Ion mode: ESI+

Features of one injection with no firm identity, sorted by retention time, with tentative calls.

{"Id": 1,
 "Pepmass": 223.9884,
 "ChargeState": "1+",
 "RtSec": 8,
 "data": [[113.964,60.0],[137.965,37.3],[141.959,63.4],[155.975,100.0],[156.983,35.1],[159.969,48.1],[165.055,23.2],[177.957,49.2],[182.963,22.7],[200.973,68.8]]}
Likely inorganic or metal-containing ion.

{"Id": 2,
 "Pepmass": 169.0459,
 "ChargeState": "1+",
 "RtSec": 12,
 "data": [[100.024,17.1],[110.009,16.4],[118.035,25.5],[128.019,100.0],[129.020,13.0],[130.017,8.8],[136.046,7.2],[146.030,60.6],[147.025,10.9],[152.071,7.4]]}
Reads as magnesium adduct ion (MgC5H9N2O3+). A better scan would help confirm this.

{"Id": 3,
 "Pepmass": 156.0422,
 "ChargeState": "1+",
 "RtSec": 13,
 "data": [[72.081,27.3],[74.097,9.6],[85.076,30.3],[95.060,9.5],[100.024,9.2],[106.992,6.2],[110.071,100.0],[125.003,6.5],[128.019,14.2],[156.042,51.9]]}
Tentative composition C5H11KNO2+. Another ion of the same compound would help confirm this. Some main peaks are unassigned, so the spectrum may be mixed.

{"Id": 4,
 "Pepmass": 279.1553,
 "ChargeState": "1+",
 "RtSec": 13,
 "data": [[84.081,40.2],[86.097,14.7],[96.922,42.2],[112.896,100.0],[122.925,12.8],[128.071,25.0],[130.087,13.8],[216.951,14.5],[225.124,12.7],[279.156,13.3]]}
C11H23N2O6+; most likely C11H22N2O6 as [M+H]+. No structure assigned. Some main peaks are unassigned, so the spectrum may be mixed.

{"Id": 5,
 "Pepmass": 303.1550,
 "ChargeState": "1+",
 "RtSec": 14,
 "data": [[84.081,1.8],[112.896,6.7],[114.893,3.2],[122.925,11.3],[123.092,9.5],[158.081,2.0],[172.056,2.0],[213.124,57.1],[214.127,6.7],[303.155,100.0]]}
Tentatively Mycosporine glutaminol, COC1=C(NC(CO)CCC(N)=O)CC(O)(CO)CC1=O (C13H22N2O6, [M+H]+). Likely class: Carboxylic acids and derivatives. A better scan would help confirm this.
Annotated peaks: m/z 123.092 C7H11N2+; m/z 213.124 C10H17N2O3+; m/z 303.155 precursor
Possible structures for C13H22N2O6 [M+H]+ (probability): Mycosporine glutaminol, COC1=C(NC(CO)CCC(N)=O)CC(O)(CO)CC1=O (58%); Mycosporine-ornithine, COC1=C(NCCCC(N)C(=O)O)CC(O)(CO)CC1=O (6%); something else (36%)

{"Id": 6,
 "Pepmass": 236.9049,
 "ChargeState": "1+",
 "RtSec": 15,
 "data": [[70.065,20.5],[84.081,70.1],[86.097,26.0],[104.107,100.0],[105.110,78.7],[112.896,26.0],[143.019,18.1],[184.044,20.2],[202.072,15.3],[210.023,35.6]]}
No confident formula. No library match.

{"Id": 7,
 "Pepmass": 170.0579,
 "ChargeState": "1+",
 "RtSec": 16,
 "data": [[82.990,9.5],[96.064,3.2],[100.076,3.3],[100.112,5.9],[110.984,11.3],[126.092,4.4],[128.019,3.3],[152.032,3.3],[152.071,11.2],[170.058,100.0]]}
Tentative composition C6H13KNO2+. Another ion of the same compound would help confirm this.

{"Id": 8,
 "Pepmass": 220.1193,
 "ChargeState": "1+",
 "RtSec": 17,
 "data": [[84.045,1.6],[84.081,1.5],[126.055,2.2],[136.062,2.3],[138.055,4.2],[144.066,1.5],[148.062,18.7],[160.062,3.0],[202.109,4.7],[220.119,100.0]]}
Tentatively Zeatin, CC(=CCNc1nc[nH]c2ncnc1-2)CO (C10H13N5O, [M+H]+).
Annotated peaks: m/z 84.045 C4H6NO+; m/z 84.081 C5H10N+; m/z 136.062 C5H6N5+; m/z 148.062 C6H6N5+; m/z 160.062 C7H6N5+; m/z 202.109 C10H12N5+; m/z 220.119 precursor
Possible structures for C10H13N5O [M+H]+ (probability): Zeatin, CC(=CCNc1nc[nH]c2ncnc1-2)CO (65%); 1-(7H-purin-6-yl)piperidin-4-ol, OC1CCN(c2ncnc3nc[nH]c23)CC1 (3%); something else (32%)

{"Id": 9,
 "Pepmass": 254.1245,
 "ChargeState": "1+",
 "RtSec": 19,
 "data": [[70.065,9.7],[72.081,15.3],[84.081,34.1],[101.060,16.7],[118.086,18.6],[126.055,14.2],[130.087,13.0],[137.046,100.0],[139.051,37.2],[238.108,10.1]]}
[M+NH4]+ of C10H12N4O3; probably Didanosine, O=c1nc[nH]c2c1ncn2C1CCC(CO)O1 or a near isomer.
Annotated peaks: m/z 70.065 C4H8N+; m/z 72.081 C4H10N+; m/z 84.081 C5H10N+; m/z 101.060 C5H9O2+; m/z 118.086 C5H12NO2+; m/z 126.055 C6H8NO2+; m/z 130.087 C6H12NO2+; m/z 137.046 C5H5N4O+; m/z 139.051 C6H7N2O2+
Possible structures for C10H12N4O3 [M+NH4]+ (probability): Didanosine, O=c1nc[nH]c2c1ncn2C1CCC(CO)O1 (44%); something else (56%)

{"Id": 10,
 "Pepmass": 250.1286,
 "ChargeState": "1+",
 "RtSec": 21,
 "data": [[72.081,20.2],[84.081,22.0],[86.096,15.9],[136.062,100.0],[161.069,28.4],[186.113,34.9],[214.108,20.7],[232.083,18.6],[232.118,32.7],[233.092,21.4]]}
C10H20NO6+; most likely C10H19NO6 as [M+H]+. No structure assigned. Likely class: Carboxylic acids and derivatives.
Annotated peaks: m/z 72.081 C4H10N+; m/z 84.081 C5H10N+; m/z 86.096 C5H12N+; m/z 186.113 C9H16NO3+; m/z 214.108 C10H16NO4+; m/z 232.118 C10H18NO5+
Possible structures for C10H19NO6 [M+H]+ (probability): CC(C)C(NCC(=O)C(O)C(O)CO)C(=O)O (20%); CC(C)C(NCC1(O)OCC(O)C1O)C(=O)O (in silico) (6%); something else (74%)

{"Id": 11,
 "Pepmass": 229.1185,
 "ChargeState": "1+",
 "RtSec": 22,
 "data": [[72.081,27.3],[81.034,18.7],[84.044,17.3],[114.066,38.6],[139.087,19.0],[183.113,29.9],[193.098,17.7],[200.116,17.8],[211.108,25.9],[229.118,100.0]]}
C10H17N2O4+; most likely C10H16N2O4 as [M+H]+. No structure assigned.
Annotated peaks: m/z 72.081 C4H10N+; m/z 81.034 C5H5O+; m/z 84.044 C4H6NO+; m/z 139.087 C7H11N2O+; m/z 183.113 C9H15N2O2+; m/z 193.098 C10H13N2O2+; m/z 211.108 C10H15N2O3+; m/z 229.118 precursor

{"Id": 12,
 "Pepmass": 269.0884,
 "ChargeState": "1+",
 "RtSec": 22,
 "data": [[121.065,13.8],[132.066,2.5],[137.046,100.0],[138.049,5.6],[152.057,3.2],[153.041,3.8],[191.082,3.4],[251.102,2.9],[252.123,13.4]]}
Tentatively Inosine, O=c1nc[nH]c2c1ncn2C1OC(CO)C(O)C1O (C10H12N4O5, [M+H]+).
Annotated peaks: m/z 121.065 C8H9O+; m/z 137.046 C5H5N4O+
Possible structures for C10H12N4O5 [M+H]+ (probability): Inosine, O=c1nc[nH]c2c1ncn2C1OC(CO)C(O)C1O (58%); Allopurinol riboside, OCC1OC(n2ncc3c(O)ncnc32)C(O)C1O (15%); something else (27%)

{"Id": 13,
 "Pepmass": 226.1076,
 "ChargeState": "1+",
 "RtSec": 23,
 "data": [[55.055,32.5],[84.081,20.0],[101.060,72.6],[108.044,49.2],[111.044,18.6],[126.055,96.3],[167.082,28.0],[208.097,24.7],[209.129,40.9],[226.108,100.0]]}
C11H16NO4+; most likely C11H15NO4 as [M+H]+. No structure assigned.
Annotated peaks: m/z 55.055 C4H7+; m/z 84.081 C5H10N+; m/z 101.060 C5H9O2+; m/z 108.044 C6H6NO+; m/z 111.044 C6H7O2+; m/z 126.055 C6H8NO2+; m/z 208.097 C11H14NO3+; m/z 226.108 precursor

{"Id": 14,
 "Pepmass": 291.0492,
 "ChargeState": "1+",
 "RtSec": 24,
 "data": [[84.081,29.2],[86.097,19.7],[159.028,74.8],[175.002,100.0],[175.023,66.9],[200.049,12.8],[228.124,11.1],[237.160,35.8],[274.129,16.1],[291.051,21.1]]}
Tentatively Deoxyinosine, O=c1[nH]cnc2c1ncn2C1CC(O)C(CO)O1 or a related isomer (C10H12N4O4, [M+K]+). Another ion of the same compound would help confirm this.
Annotated peaks: m/z 84.081 C5H10N+; m/z 291.051 precursor

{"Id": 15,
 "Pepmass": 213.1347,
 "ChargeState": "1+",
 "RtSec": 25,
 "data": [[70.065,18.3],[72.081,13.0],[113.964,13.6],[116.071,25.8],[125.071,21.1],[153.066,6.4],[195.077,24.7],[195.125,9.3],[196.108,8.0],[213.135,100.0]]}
C9H17N4O2+; most likely C9H16N4O2 as [M+H]+. No structure assigned.
Annotated peaks: m/z 70.065 C4H8N+; m/z 72.081 C4H10N+; m/z 116.071 C5H10NO2+; m/z 125.071 C6H9N2O+; m/z 153.066 C7H9N2O2+; m/z 195.125 C9H15N4O+; m/z 196.108 C9H14N3O2+; m/z 213.135 precursor

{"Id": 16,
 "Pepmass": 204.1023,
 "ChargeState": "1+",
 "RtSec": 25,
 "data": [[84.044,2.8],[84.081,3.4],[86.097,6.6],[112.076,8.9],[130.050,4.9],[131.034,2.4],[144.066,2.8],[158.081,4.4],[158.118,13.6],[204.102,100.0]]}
Tentative composition C12H14NO2+. A better scan would help confirm this.

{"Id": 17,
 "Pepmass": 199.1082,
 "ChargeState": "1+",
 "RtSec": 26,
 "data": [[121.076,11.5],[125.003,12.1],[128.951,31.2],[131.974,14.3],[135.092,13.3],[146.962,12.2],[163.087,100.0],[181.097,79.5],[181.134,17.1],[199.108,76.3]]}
C9H15N2O3+; most likely C9H14N2O3 as [M+H]+. No structure assigned.
Annotated peaks: m/z 121.076 C7H9N2+; m/z 135.092 C8H11N2+; m/z 163.087 C9H11N2O+; m/z 181.097 C9H13N2O2+; m/z 199.108 precursor
Possible structures for C9H14N2O3 [M+H]+ (probability): 2-Methyl-3-(2',3',4'-trihydroxybutyl)pyrazine, Cc1nccnc1CC(O)C(O)CO (8%); 4-(6-methylpyrazin-2-yl)butane-1,2,3-triol, Cc1cncc(CC(O)C(O)CO)n1 (4%); something else (88%)

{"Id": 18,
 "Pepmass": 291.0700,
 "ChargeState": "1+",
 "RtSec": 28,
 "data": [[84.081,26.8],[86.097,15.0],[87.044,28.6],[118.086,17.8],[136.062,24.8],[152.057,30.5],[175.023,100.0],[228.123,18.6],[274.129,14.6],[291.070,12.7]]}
C10H12N4NaO5+; most likely C10H12N4O5 as [M+Na]+. No structure assigned.
Annotated peaks: m/z 84.081 C5H10N+; m/z 87.044 C4H7O2+; m/z 175.023 C5H4N4NaO2+; m/z 291.070 precursor
Possible structures for C10H12N4O5 [M+Na]+ (probability): O=c1[nH]c(=O)c2ncn(C3CC(O)C(CO)O3)c2[nH]1 (15%); xanthosine, O=c1nc(O)c2c(ncn2C2CC(O)C(CO)O2)[nH]1 (5%); something else (80%)

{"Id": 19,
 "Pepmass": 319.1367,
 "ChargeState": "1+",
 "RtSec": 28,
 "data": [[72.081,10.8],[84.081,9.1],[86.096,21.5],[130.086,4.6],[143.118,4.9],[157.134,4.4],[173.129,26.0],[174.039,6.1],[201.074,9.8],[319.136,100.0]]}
Fragments with one fitting formula: 173.129 C8H17N2O2+, 157.134 C8H17N2O+, 143.118 C7H15N2O+, 130.086 C6H12NO2+, 86.096 C5H12N+, 84.081 C5H10N+, 72.081 C4H10N+. Formula candidates: C10H19N6O6+ (score 0.10, explains 96%). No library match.

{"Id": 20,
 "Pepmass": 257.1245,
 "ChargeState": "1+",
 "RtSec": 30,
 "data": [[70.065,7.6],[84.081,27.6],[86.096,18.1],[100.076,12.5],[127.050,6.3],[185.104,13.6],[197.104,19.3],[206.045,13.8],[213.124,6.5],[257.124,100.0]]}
Tentative composition C10H17N4O4+. The call may need more than this one scan.
Annotated peaks: m/z 70.065 C4H8N+; m/z 84.081 C5H10N+; m/z 86.096 C5H12N+; m/z 100.076 C5H10NO+; m/z 127.050 C5H7N2O2+; m/z 185.104 C7H13N4O2+; m/z 197.104 C8H13N4O2+; m/z 257.124 precursor
Possible structures for C10H16N4O4 [M+H]+ (probability): Thr-His, CC(O)C(N)C(=O)NC(Cc1cnc[nH]1)C(=O)O (12%); something else (88%)

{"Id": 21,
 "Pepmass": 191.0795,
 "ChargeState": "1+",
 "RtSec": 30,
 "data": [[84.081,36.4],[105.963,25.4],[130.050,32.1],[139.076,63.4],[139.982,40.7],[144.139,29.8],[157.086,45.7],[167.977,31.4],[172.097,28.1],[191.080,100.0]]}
C8H12N2NaO2+; most likely C8H12N2O2 as [M+Na]+. No structure assigned. Another ion of the same compound would help confirm this.
Annotated peaks: m/z 84.081 C5H10N+; m/z 130.050 C6H7N2Na+•; m/z 139.076 C8H11O2+; m/z 191.080 precursor

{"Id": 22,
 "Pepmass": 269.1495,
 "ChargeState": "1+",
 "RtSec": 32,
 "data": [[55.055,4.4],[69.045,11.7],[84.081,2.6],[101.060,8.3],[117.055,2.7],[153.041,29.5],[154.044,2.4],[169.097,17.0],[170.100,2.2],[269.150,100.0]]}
Tentative composition C13H21N2O4+.
Annotated peaks: m/z 55.055 C4H7+; m/z 69.045 C3H5N2+; m/z 84.081 C5H10N+; m/z 101.060 C5H9O2+; m/z 117.055 C5H9O3+; m/z 169.097 C8H13N2O2+; m/z 269.150 precursor
Possible structures for C13H21N2O4 [M]+ (probability): O=C(O)CCCCn1cc[n+](CCCCC(=O)O)c1 (in silico) (17%); something else (83%)

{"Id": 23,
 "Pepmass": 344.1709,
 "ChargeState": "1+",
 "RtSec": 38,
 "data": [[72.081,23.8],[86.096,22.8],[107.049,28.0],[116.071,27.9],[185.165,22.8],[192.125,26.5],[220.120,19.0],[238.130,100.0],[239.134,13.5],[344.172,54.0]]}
Fragments with one fitting formula: 116.071 C5H10NO2+, 107.049 C7H7O+, 86.096 C5H12N+, 72.081 C4H10N+. No confident formula. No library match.

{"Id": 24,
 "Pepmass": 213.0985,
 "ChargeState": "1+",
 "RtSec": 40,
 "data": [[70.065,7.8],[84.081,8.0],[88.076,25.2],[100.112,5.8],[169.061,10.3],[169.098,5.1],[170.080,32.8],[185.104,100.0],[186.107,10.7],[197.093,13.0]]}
C8H13N4O3+; most likely C8H12N4O3 as [M+H]+. No structure assigned.
Annotated peaks: m/z 70.065 C4H8N+; m/z 84.081 C5H10N+; m/z 88.076 C4H10NO+; m/z 169.061 C7H9N2O3+; m/z 170.080 C6H10N4O2+•; m/z 185.104 C7H13N4O2+
Possible structures for C8H12N4O3 [M+H]+ (probability): CN(C=O)c1c(N)n(C)c(=O)n(C)c1=O (48%); something else (52%)

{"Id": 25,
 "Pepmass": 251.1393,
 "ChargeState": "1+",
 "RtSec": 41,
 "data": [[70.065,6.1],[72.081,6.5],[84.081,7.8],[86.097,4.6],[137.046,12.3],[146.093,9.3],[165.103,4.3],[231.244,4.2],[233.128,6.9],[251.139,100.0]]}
Tentative composition C13H19N2O3+.
Annotated peaks: m/z 70.065 C4H8N+; m/z 72.081 C4H10N+; m/z 84.081 C5H10N+; m/z 86.097 C5H12N+; m/z 165.103 C9H13N2O+; m/z 233.128 C13H17N2O2+; m/z 251.139 precursor

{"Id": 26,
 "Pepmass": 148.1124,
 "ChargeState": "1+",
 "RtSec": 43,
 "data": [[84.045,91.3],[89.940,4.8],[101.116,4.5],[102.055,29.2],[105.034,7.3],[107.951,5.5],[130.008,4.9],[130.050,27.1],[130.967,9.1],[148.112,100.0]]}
Ion formula C10H14N+; adduct and structure open. Possibly formed in the source. Some main peaks are unassigned, so the spectrum may be mixed.

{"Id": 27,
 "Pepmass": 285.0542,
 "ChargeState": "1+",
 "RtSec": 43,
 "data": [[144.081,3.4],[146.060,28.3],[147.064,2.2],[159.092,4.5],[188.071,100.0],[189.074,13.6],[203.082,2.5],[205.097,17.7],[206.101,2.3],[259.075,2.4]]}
Likely 3-(1H-indol-3-yl)-2-(sulfoamino)propanoic acid, O=C(O)C(Cc1c[nH]c2ccccc12)NS(=O)(=O)O (C11H12N2O5S, [M+H]+).
Annotated peaks: m/z 146.060 C9H8NO+; m/z 159.092 C10H11N2+ tryptophan immonium; m/z 188.071 C11H10NO2+; m/z 205.097 C11H13N2O2+
Possible structures for C11H12N2O5S [M+H]+ (probability): 3-(1H-indol-3-yl)-2-(sulfoamino)propanoic acid, O=C(O)C(Cc1c[nH]c2ccccc12)NS(=O)(=O)O (71%); something else (29%)

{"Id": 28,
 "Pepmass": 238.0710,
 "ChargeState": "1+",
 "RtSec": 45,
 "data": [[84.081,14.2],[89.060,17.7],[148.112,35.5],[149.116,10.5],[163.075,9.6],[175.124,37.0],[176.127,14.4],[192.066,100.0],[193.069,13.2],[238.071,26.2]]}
C11H12NO5+; most likely C11H11NO5 as [M+H]+. No structure assigned.

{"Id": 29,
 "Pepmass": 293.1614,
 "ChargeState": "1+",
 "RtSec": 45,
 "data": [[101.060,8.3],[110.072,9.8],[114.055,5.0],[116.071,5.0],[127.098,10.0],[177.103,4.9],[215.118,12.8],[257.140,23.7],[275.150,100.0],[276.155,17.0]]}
Losses from the precursor: H2O to 275.150, 2 H2O to 257.140. Formula candidates: C14H21N4O3+ (score 0.87, explains 77%). Top candidate: [M+H]+ of C14H20N4O3. Under C14H21N4O3+: fragments: 275.150 C14H19N4O2+, 257.140 C14H17N4O+, 215.118 C13H15N2O+, 177.103 C10H13N2O+, 127.098 C5H11N4+, 116.071 C5H10NO2+, 114.055 C5H8NO2+, 110.072 C5H8N3+, 101.060 C5H9O2+. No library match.

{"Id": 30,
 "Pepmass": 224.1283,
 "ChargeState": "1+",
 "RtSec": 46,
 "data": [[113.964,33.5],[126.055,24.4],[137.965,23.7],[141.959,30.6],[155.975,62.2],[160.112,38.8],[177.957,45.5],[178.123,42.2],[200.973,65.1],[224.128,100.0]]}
Tentative composition C12H18NO3+. Some main peaks are unassigned, so the spectrum may be mixed.

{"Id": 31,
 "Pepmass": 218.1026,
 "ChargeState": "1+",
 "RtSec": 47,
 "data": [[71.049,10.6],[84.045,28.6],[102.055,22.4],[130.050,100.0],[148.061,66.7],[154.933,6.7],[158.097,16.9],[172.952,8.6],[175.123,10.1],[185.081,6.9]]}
Tentatively 2-(butanoylamino)pentanedioic acid, CCCC(=O)NC(CCC(=O)O)C(=O)O (C9H15NO5, [M+H]+). Likely class: Carboxylic acids and derivatives.
Annotated peaks: m/z 71.049 C4H7O+; m/z 84.045 C4H6NO+; m/z 102.055 C4H8NO2+; m/z 130.050 C5H8NO3+; m/z 148.061 C5H10NO4+
Possible structures for C9H15NO5 [M+H]+ (probability): 2-(butanoylamino)pentanedioic acid, CCCC(=O)NC(CCC(=O)O)C(=O)O (63%); something else (37%)

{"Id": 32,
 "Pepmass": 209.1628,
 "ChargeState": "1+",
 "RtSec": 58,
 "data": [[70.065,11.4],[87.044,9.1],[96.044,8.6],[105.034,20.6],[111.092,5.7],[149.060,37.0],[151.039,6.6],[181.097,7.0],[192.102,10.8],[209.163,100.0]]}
Ion formula C10H22N2NaO+; adduct and structure open. Another ion of the same compound would help confirm this.

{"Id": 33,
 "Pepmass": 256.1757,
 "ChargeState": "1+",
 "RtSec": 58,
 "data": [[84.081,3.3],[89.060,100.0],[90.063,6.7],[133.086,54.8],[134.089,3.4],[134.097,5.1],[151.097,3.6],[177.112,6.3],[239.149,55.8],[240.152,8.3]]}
Likely pentaethylene glycol, OCCOCCOCCOCCOCCO (C10H22O6, [M+NH4]+). Likely class: Organooxygen compounds.
Annotated peaks: m/z 89.060 C4H9O2+; m/z 133.086 C6H13O3+; m/z 177.112 C8H17O4+; m/z 239.149 C10H23O6+
Possible structures for C10H22O6 [M+NH4]+ (probability): pentaethylene glycol, OCCOCCOCCOCCOCCO (90%); something else (10%)

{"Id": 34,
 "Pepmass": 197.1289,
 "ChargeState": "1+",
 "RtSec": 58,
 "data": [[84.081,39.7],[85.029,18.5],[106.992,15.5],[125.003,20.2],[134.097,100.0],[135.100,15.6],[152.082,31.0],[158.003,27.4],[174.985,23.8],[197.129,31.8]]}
Tentatively alpha-Amino-1H-pyrrole-1-hexanoic acid, NC(CCCCn1cccc1)C(=O)O (C10H16N2O2, [M+H]+). Likely class: Carboxylic acids and derivatives.
Annotated peaks: m/z 84.081 C5H10N+; m/z 85.029 C4H5O2+; m/z 134.097 C9H12N+; m/z 197.129 precursor
Possible structures for C10H16N2O2 [M+H]+ (probability): alpha-Amino-1H-pyrrole-1-hexanoic acid, NC(CCCCn1cccc1)C(=O)O (67%); something else (33%)
